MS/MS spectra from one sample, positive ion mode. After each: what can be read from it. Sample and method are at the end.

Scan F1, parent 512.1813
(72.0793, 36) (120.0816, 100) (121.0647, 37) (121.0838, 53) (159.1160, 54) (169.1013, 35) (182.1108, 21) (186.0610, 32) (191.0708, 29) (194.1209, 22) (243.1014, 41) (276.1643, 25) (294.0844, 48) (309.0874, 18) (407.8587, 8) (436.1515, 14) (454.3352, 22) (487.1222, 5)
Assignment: By mass alone: 169.1013 C13H13+, 159.1160 C12H15+, 120.0816 C8H10N+. Often a marker: 120.0816 (phenylalanine immonium); isomers are possible. RT = 4.9 min

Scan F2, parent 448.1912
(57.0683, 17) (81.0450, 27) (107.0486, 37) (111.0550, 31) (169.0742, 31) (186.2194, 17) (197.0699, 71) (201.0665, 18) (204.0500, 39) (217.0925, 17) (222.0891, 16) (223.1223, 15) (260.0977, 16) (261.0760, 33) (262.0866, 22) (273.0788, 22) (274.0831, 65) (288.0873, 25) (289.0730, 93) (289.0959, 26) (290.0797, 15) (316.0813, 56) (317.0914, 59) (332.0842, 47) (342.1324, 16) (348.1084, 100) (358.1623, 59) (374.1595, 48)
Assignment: By mass alone: 111.0550 C5H7N2O+, 81.0450 C4H5N2+. RT = 4.9 min

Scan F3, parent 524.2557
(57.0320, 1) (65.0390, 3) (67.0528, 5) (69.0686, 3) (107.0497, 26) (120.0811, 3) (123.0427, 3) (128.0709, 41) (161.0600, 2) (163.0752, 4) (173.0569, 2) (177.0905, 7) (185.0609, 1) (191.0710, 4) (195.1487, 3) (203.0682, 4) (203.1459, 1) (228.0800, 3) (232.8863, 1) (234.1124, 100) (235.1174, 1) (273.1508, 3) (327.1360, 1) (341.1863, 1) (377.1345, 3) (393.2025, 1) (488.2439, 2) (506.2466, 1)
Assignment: By mass alone: 128.0709 C6H10NO2+, 107.0497 C7H7O+. RT = 4.9 min

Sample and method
Source: Penicillium atrosanguineum
MS platform: 6545 Q-TOF LC/MS
Preparation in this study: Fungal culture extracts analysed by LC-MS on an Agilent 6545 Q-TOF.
Dataset: Phoenicin switch: Penicillium atrosanguineum on various growth media
Keywords: Penicillium, atrosanguineum, carbon-sources
MassIVE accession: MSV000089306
